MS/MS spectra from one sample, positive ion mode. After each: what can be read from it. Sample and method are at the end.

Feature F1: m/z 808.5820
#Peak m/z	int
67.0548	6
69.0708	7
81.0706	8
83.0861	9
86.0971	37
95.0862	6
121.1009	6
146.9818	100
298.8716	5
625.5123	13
Ion C44H84NNaO8P+, likely [M+Na]+ of C44H84NO8P; structure open. Confidence 0.83. Elutes at 370 s.

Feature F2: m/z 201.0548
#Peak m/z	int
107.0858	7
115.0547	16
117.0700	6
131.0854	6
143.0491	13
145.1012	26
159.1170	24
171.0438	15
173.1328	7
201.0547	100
The ion is C12H9O3+. Possibly formed in the source. Elutes at 352 s.

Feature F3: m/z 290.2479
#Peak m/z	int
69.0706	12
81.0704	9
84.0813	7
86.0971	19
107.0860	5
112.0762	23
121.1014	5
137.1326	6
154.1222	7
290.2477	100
Tentatively the lipid FA 14:3 amide of piperidine (C19H31NO, [M+H]+). Confidence 0.56. Elutes at 365 s.

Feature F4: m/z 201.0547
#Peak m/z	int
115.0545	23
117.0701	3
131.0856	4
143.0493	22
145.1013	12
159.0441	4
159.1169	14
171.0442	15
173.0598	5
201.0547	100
[M+H-H2O]+ of C12H10O4, probably Piperic Acid, O=C(O)C=CC=Cc1ccc2c(c1)OCO2. A better scan would help confirm this. Confidence 0.79. Elutes at 267 s.
Candidates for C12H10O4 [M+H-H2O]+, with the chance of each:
- 0.79 Piperic Acid, O=C(O)C=CC=Cc1ccc2c(c1)OCO2
- 0.21 none of these

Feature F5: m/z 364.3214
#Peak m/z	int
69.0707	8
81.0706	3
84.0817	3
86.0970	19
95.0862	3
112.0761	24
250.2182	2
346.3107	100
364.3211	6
Tentatively the lipid FA 18:2;O amide of piperidine (C23H41NO2, [M+H]+). Confidence 0.59. Elutes at 358 s.

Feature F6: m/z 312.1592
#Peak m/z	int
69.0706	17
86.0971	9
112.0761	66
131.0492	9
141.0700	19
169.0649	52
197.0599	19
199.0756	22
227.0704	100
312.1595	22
[M+H]+ of C19H21NO3, probably Piperettine, O=C(C=CC=CC=Cc1ccc2c(c1)OCO2)N1CCCCC1. Likely class: Benzodioxoles. Confidence 0.72. Elutes at 327 s.
Candidates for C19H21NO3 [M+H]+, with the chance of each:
- 0.72 Piperettine, O=C(C=CC=CC=Cc1ccc2c(c1)OCO2)N1CCCCC1
- 0.28 none of these

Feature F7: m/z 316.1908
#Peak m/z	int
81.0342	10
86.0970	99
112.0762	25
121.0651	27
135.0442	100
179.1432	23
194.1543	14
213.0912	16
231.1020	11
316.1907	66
[M+H]+ of C19H25NO3, probably piperettine, O=C(CCCCC=Cc1ccc2c(c1)OCO2)N1CCCCC1. Confidence 0.77. Elutes at 318 s.
Candidates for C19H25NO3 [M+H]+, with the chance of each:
- 0.77 piperettine, O=C(CCCCC=Cc1ccc2c(c1)OCO2)N1CCCCC1
- 0.23 none of these

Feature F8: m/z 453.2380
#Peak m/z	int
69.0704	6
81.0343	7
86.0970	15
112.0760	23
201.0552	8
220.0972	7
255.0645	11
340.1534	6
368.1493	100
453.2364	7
Ion C26H33N2O5+, likely [M+H]+ of C26H32N2O5; structure open. Confidence 0.87. Elutes at 285 s.

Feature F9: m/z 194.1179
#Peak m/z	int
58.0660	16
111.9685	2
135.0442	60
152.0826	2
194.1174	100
[M]+ of C11H16NO2; best candidate, uncertain: (4-carboxyphenyl)methyl-trimethylazanium, C[N+](C)(C)Cc1ccc(C(=O)O)cc1. Confidence 0.58. Elutes at 379 s.
Candidates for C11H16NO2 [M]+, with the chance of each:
- 0.58 (4-carboxyphenyl)methyl-trimethylazanium, C[N+](C)(C)Cc1ccc(C(=O)O)cc1
- 0.06 (3-carboxyphenyl)methyl-trimethylazanium, C[N+](C)(C)Cc1cccc(C(=O)O)c1
- 0.36 none of these

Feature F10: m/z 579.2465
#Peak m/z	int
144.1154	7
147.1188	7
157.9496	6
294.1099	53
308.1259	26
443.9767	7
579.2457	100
Ion C33H36N2NaO6+, likely [M+Na]+ of C33H36N2O6; structure open. Another ion of the same compound would help confirm this. Confidence 0.87. Elutes at 290 s.

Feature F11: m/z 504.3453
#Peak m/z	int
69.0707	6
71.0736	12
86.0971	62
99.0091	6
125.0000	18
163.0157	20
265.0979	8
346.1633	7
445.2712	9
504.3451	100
Tentative composition C26H51NO6P+. Confidence 0.84. Elutes at 367 s.

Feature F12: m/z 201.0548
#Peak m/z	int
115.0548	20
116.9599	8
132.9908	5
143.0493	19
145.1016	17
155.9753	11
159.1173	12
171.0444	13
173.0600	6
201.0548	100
Likely Piperic Acid, O=C(O)C=CC=Cc1ccc2c(c1)OCO2 or a close isomer (C12H10O4, [M+H-H2O]+). Elutes at 384 s.

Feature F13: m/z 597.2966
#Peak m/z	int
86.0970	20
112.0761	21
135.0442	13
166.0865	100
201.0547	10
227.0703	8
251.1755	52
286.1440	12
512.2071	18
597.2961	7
Tentatively O=C(C1C(C=CC=Cc2ccc3c(c2)OCO3)C(C=Cc2ccc3c(c2)OCO3)C1C(=O)N1CCCCC1)N1CCCCC1 or a related isomer (C36H40N2O6, [M+H]+). Confidence 0.52. Elutes at 348 s.
Candidates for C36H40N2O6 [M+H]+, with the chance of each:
- 0.35 O=C(C1C(C=CC=Cc2ccc3c(c2)OCO3)C(C=Cc2ccc3c(c2)OCO3)C1C(=O)N1CCCCC1)N1CCCCC1
- 0.03 O=C(C=CC1C(C=Cc2ccc3c(c2)OCO3)C(C=Cc2ccc3c(c2)OCO3)C1C(=O)N1CCCCC1)N1CCCCC1
- 0.62 none of these

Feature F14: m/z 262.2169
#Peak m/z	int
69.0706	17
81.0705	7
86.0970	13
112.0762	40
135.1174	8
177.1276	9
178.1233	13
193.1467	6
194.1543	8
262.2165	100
Ion C17H28NO+, likely [M+H]+ of C17H27NO; structure open. Confidence 0.71. Elutes at 329 s.
Candidates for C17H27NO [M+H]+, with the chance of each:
- 0.39 5,9-dimethyl-1-piperidin-1-yldeca-2,4,8-trien-1-one, CC(C)=CCCC(C)=CC=CC(=O)N1CCCCC1
- 0.07 CC1=C(C=CC(=O)N2CCCCC2)C(C)(C)CCC1
- 0.04 CC1C=C(C=CC(=O)N2CCCCC2)C(C)(C)CC1
- 0.50 none of these

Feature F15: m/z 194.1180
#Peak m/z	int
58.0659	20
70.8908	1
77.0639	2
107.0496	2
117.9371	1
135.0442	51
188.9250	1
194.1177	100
[M]+ of C11H16NO2; best candidate, uncertain: (4-carboxyphenyl)methyl-trimethylazanium, C[N+](C)(C)Cc1ccc(C(=O)O)cc1. Confidence 0.58. Elutes at 115 s.
Candidates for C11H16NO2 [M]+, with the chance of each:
- 0.58 (4-carboxyphenyl)methyl-trimethylazanium, C[N+](C)(C)Cc1ccc(C(=O)O)cc1
- 0.06 (3-carboxyphenyl)methyl-trimethylazanium, C[N+](C)(C)Cc1cccc(C(=O)O)c1
- 0.36 none of these

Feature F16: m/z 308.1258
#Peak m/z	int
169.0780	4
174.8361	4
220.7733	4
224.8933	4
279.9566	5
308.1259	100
The ion is C17H19NNaO3+. Another ion of the same compound would help confirm this. Elutes at 360 s.

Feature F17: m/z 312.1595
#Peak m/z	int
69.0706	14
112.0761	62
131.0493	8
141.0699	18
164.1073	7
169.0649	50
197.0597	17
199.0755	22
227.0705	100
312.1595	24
[M+H]+ of C19H21NO3, probably Piperettine, O=C(C=CC=CC=Cc1ccc2c(c1)OCO2)N1CCCCC1. Likely class: Benzodioxoles. Confidence 0.72. Elutes at 359 s.
Candidates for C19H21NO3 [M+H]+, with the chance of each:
- 0.72 Piperettine, O=C(C=CC=CC=Cc1ccc2c(c1)OCO2)N1CCCCC1
- 0.28 none of these

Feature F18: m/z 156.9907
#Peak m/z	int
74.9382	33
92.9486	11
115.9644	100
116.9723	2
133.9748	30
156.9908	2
Likely inorganic or metal-containing ion. Confidence 0.80. Elutes at 385 s.

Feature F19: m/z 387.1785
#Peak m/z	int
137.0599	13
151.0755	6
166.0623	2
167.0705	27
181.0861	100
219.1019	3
Ion C22H27O6+, likely [M+H]+ of C22H26O6; structure open. Confidence 0.79. Elutes at 218 s.

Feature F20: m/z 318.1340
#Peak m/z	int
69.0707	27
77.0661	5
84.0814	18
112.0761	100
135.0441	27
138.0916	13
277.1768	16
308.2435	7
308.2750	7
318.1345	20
Tentative formulas, best first: C17H20NO5+ 0.86. The first would be C17H19NO5 as [M+H]+. Fragments with one fitting formula: 138.0916 C8H12NO+, 112.0761 C6H10NO+, 84.0814 C5H10N+. Often a marker: 84.0814 (lysine or pipecolate immonium); isomers are possible. Elutes at 179 s.

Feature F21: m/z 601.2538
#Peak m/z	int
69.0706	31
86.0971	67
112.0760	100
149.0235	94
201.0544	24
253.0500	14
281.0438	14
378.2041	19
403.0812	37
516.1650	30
Ion C34H37N2O8+, likely [M+H]+ of C34H36N2O8; structure open. Confidence 0.77. Elutes at 313 s.

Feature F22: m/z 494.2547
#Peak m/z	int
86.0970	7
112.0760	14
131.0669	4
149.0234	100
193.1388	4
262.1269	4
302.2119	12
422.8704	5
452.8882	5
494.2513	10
Fragments with one fitting formula: 112.0760 C6H10NO+, 86.0970 C5H12N+. Elutes at 357 s.

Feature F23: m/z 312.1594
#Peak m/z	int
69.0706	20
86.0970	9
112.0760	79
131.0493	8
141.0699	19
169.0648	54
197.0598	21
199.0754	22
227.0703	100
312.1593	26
[M+H]+ of C19H21NO3, probably Piperettine, O=C(C=CC=CC=Cc1ccc2c(c1)OCO2)N1CCCCC1. Confidence 0.72. Elutes at 311 s.
Candidates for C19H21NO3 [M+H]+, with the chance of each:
- 0.72 Piperettine, O=C(C=CC=CC=Cc1ccc2c(c1)OCO2)N1CCCCC1
- 0.28 none of these

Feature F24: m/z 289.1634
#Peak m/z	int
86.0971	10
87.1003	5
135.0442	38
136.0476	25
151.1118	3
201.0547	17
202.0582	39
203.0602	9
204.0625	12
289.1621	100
Fragments with one fitting formula: 151.1118 C10H15O+, 86.0971 C5H12N+. Often a marker: 86.0971 (leucine or isoleucine immonium); isomers are possible. Elutes at 287 s.

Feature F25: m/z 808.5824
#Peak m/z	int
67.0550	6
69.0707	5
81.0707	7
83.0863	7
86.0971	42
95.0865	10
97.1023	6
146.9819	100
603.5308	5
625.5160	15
Ion C44H84NNaO8P+, likely [M+Na]+ of C44H84NO8P; structure open. Confidence 0.81. Elutes at 386 s.

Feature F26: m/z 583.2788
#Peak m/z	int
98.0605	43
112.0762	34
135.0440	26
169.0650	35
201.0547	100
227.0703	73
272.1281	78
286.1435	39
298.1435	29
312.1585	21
Fragments with one fitting formula: 112.0762 C6H10NO+, 98.0605 C5H8NO+. Elutes at 304 s.

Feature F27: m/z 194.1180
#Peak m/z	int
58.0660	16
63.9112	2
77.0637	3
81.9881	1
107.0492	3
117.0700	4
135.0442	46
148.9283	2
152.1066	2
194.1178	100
[M]+ of C11H16NO2; best candidate, uncertain: (4-carboxyphenyl)methyl-trimethylazanium, C[N+](C)(C)Cc1ccc(C(=O)O)cc1. Confidence 0.56. Elutes at 145 s.
Candidates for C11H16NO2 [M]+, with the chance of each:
- 0.56 (4-carboxyphenyl)methyl-trimethylazanium, C[N+](C)(C)Cc1ccc(C(=O)O)cc1
- 0.06 (3-carboxyphenyl)methyl-trimethylazanium, C[N+](C)(C)Cc1cccc(C(=O)O)c1
- 0.38 none of these

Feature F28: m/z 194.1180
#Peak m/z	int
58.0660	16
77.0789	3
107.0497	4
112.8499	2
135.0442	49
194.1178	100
[M]+ of C11H16NO2; best candidate, uncertain: (4-carboxyphenyl)methyl-trimethylazanium, C[N+](C)(C)Cc1ccc(C(=O)O)cc1. Confidence 0.58. Elutes at 99 s.
Candidates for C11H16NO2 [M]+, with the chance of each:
- 0.58 (4-carboxyphenyl)methyl-trimethylazanium, C[N+](C)(C)Cc1ccc(C(=O)O)cc1
- 0.06 (3-carboxyphenyl)methyl-trimethylazanium, C[N+](C)(C)Cc1cccc(C(=O)O)c1
- 0.36 none of these

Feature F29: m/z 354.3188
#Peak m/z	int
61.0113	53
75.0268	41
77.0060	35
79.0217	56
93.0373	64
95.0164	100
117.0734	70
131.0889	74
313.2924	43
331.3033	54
No confident match or formula. Elutes at 382 s.

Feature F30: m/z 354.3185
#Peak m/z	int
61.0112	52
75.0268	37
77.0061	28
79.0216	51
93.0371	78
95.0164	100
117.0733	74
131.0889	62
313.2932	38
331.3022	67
No confident match or formula. Elutes at 366 s.

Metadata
Source given for the study: Homo sapiens
Acquired on: Q Exactive
Sample: extract: methanol-water (1:1); method: C18 reverse phase, ESI positive, Q Exactive
Data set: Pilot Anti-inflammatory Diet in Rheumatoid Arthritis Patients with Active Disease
